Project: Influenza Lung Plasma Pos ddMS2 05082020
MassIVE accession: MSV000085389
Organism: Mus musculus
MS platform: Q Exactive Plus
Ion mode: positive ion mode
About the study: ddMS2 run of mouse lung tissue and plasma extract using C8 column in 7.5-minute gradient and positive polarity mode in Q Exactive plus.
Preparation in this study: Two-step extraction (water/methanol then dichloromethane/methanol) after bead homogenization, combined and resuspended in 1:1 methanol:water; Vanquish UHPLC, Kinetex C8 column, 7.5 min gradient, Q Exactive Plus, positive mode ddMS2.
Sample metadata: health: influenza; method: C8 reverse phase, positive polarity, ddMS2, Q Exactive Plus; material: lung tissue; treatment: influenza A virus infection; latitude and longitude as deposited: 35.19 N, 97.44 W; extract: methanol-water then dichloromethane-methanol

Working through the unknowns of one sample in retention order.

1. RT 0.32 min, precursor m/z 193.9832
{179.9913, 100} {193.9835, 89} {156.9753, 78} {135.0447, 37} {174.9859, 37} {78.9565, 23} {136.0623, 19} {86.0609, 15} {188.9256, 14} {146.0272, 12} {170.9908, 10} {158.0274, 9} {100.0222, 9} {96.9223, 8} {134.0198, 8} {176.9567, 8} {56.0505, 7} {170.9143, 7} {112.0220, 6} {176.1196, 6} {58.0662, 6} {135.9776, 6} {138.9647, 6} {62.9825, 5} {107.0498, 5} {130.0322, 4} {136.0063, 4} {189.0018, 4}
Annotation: Formula: undetermined. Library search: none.

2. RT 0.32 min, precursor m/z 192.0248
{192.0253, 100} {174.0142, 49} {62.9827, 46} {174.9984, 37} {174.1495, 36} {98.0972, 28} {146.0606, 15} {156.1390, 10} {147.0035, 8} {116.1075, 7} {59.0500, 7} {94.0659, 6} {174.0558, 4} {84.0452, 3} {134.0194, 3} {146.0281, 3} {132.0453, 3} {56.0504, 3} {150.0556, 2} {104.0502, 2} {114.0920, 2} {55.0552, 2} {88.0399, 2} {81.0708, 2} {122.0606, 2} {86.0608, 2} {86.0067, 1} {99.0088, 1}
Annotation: Losses from the precursor: NH3 to 174.9984, H2O to 174.0142, CH3NO to 147.0035, C5H7NO3 to 62.9827. Formula: undetermined. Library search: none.

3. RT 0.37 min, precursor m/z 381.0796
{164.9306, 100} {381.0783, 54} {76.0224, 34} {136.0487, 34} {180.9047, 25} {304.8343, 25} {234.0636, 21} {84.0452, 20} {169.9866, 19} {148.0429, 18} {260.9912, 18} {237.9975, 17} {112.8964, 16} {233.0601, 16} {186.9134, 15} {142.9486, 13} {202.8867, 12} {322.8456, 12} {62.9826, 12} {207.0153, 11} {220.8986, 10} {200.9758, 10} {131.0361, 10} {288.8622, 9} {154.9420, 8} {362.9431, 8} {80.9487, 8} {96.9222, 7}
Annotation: Reads as iron adduct ion (FeC15H23N3O3S+).

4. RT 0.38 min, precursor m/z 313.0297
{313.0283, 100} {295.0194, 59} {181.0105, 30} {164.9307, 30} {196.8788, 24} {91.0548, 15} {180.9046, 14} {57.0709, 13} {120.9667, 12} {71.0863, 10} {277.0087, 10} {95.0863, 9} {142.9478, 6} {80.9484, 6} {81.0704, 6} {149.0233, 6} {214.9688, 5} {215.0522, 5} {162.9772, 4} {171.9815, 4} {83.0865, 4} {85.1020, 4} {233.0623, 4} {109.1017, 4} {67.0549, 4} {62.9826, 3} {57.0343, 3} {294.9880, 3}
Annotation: By mass alone: 109.1017 C8H13+, 95.0863 C7H11+, 91.0548 C7H7+, 85.1020 C6H13+, 83.0865 C6H11+, 81.0704 C6H9+, 71.0863 C5H11+, 67.0549 C5H7+, 57.0709 C4H9+, 57.0343 C3H5O+. Ranked ion formulas (unconfirmed): C11H14BrN4O2+, score 0.19. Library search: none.

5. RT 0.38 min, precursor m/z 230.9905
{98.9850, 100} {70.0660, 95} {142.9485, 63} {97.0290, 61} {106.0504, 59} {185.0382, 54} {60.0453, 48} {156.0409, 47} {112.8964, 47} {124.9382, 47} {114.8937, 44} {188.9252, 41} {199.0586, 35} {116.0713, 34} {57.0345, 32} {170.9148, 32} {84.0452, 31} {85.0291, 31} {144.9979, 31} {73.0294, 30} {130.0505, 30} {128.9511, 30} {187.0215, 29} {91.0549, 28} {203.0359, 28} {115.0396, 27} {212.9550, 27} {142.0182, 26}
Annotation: By mass alone: 73.0294 C3H5O2+. Formula: undetermined. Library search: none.

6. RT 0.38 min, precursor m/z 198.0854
{95.0611, 100} [C5H7N2+] {198.0869, 65} [precursor] {100.1128, 62} {154.1344, 37} {60.0817, 23} [C3H10N+] {153.0640, 21} [C5H10N2NaO2+] {138.0532, 18} [C5H9NNaO2+] {181.0588, 13} [C6H10N2NaO3+] {137.0465, 13} {86.0972, 11} [C5H12N+] {62.0610, 10} [C2H8NO+] {139.0156, 9} {152.0381, 7} {72.0817, 7} [C4H10N+] {155.0796, 6} [C5H12N2NaO2+] {110.0718, 4} [C5H8N3+] {68.0503, 4} [C4H6N+] {85.0294, 4} {139.0509, 4} {179.9918, 3} {184.0137, 3} {138.0224, 3} {156.9749, 3} {81.0706, 3} {70.0659, 2} {152.0717, 2} {166.0020, 2} {100.0763, 2}
Annotation: [M+Na]+ of C6H13N3O3, probably Citrulline, NC(=O)NCCCC(N)C(=O)O. Class: Carboxylic acids and derivatives.
Possible structures for C6H13N3O3 [M+Na]+ (probability): Citrulline, NC(=O)NCCCC(N)C(=O)O 82%; something else 18%

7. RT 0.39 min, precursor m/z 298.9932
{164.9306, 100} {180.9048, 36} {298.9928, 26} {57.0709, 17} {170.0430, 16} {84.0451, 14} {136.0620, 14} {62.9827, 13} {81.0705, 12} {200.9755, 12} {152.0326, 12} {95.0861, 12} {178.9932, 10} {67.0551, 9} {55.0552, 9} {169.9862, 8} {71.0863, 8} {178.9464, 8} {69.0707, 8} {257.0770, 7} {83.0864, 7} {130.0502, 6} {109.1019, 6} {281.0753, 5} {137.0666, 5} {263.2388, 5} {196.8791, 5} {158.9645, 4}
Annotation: Reads as iron adduct ion (FeC13H11N2OS+).

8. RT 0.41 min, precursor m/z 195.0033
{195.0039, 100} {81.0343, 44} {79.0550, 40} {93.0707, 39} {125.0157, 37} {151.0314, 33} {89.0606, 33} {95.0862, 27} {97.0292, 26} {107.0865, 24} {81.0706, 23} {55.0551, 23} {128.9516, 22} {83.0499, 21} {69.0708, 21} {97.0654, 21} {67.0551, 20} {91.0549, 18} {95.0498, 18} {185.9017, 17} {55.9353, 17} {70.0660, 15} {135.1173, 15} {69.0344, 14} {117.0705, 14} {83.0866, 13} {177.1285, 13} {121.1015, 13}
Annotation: Formula: undetermined. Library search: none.

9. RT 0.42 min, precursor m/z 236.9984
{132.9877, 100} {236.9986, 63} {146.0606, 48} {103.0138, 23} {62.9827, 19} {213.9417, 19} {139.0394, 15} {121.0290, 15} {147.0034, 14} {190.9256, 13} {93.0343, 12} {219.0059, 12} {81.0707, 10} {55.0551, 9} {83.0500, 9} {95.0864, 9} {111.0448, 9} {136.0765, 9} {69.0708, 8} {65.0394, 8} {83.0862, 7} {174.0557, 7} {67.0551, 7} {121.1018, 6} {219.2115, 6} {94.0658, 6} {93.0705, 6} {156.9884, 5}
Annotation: Formula: undetermined. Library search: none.

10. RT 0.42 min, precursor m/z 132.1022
{86.0972, 100} [C5H12N+] {90.0557, 62} [C3H8NO2+] {69.0708, 5} [C5H9+] {87.0560, 3} {132.1019, 3} [precursor] {114.0669, 2}
Annotation: Tentatively Leucine, CC(C)CC(N)C(=O)O or a related isomer (C6H13NO2, [M+H]+). Class: Carboxylic acids and derivatives.
Possible structures for C6H13NO2 [M+H]+ (probability): Leucine, CC(C)CC(N)C(=O)O 55%; Isoleucine, CCC(C)C(N)C(=O)O 6%; something else 39%

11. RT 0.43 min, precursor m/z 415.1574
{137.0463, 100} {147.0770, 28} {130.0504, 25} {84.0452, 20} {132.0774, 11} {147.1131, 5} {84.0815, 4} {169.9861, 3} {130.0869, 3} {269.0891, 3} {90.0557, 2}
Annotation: Ranked ion formulas (unconfirmed): C15H23N6O8+, score 0.52. The first would be C15H22N6O8 as [M+H]+. If C15H23N6O8+: main product ions: 147.1131 C6H15N2O2+, 147.0770 C5H11N2O3+, 132.0774 C4H10N3O2+, 130.0504 C5H8NO3+, 84.0452 C4H6NO+. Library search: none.

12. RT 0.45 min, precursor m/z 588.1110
{136.0623, 100} [C5H6N5+] {428.0379, 17} {97.0291, 13} [C5H5O2+] {348.0714, 6} {232.0835, 5} {524.0593, 3}
Annotation: Likely CCOC1OC(COP(=O)(O)OP(=O)(O)OCC2OC(n3cnc4c(N)ncnc43)C(O)C2O)C(O)C1O or a close isomer (C17H27N5O14P2, [M+H]+). Class: Purine nucleotides.
Possible structures for C17H27N5O14P2 [M+H]+ (probability): CCOC1OC(COP(=O)(O)OP(=O)(O)OCC2OC(n3cnc4c(N)ncnc43)C(O)C2O)C(O)C1O 70%; something else 30%

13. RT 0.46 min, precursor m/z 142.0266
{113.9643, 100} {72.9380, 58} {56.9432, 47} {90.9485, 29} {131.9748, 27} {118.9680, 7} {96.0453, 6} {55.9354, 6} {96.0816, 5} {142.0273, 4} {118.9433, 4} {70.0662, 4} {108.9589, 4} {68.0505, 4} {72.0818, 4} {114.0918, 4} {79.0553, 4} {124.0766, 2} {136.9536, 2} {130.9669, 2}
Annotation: Reads as inorganic or metal-containing ion.

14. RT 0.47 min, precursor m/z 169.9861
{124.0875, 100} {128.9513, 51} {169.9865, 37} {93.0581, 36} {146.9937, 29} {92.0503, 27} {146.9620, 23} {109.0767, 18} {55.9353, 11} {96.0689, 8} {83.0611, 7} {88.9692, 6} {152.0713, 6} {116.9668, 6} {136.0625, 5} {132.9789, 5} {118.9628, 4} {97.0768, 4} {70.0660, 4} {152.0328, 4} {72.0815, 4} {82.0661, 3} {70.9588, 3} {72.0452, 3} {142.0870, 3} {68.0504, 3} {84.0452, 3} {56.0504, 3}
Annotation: Formula: undetermined. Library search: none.

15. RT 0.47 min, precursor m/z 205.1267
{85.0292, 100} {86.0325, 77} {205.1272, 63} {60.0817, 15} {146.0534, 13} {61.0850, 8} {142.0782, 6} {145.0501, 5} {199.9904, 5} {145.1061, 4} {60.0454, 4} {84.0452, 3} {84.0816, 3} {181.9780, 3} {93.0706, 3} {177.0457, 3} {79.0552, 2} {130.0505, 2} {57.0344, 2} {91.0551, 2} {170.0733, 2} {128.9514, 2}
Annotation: Composition C9H18NO4+; not identified further. Class: Carboxylic acids and derivatives. The selected precursor is its M+1 isotope peak.

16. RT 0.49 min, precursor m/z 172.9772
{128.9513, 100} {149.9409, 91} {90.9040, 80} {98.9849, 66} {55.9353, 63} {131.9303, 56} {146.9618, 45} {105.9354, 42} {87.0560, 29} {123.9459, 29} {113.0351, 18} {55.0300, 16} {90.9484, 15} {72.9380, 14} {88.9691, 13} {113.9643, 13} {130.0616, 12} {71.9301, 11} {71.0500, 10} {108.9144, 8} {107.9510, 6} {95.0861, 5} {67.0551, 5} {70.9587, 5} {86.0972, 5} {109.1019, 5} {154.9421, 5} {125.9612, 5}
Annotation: Reads as inorganic or metal-containing ion.

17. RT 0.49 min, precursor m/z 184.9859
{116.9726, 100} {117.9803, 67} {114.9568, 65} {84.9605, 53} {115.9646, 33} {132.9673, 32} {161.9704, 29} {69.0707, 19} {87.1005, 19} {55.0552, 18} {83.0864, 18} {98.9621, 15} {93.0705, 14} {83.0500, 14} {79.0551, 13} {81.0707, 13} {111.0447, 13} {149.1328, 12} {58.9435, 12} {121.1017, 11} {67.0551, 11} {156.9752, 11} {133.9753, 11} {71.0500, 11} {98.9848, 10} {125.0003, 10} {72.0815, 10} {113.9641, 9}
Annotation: Reads as inorganic or metal-containing ion.

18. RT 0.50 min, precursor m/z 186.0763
{128.9513, 100} {126.0555, 68} [C6H8NO2+] {162.9642, 56} {138.0555, 51} [C7H8NO2+] {146.9617, 47} {144.0659, 37} [C6H10NO3+] {186.0776, 32} [precursor] {114.0557, 32} [C5H8NO2+] {84.0452, 32} [C4H6NO+] {140.0709, 30} [C7H10NO2+] {85.0293, 28} [C4H5O2+] {55.9353, 24} {168.0661, 23} [C8H10NO3+] {96.0451, 20} [C5H6NO+] {144.9982, 19} {116.9662, 18} {84.9605, 18} {60.0455, 17} [C2H6NO+] {124.9380, 17} {98.0609, 15} [C5H8NO+] {94.0660, 13} [C6H8N+] {67.0552, 10} [C5H7+] {70.0660, 10} [C4H8N+] {88.9692, 10} {115.9545, 10} {97.0657, 10} [C6H9O+] {130.9827, 9} {132.9573, 9}
Annotation: Tentative composition C8H12NO4+.

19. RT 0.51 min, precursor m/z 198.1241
{95.0611, 100} [C5H7N2+] {154.1343, 40} [C8H16N3+] {60.0817, 23} [C3H10N+] {198.1249, 14} [precursor] {100.1130, 14} [C6H14N+] {152.0710, 8} [C8H10NO2+] {68.0504, 5} [C4H6N+] {174.9877, 4} {86.0972, 4} [C5H12N+] {137.0463, 4} {152.0374, 4} {85.0291, 4} {91.0550, 3} {139.0157, 3} {193.0029, 3} {67.0550, 3} {192.9214, 3} {62.0609, 3} {81.0344, 3} {179.9915, 2} {138.0550, 2} {55.0552, 2} {72.0815, 2} {139.0508, 2} {95.0863, 2} {170.0818, 2}
Annotation: Tentatively Hercynine, C[N+](C)(C)C(Cc1cnc[nH]1)C(=O)[O-] (C9H15N3O2, [M+H]+). Class: Carboxylic acids and derivatives.
Possible structures for C9H15N3O2 [M+H]+ (probability): Hercynine, C[N+](C)(C)C(Cc1cnc[nH]1)C(=O)[O-] 67%; something else 33%
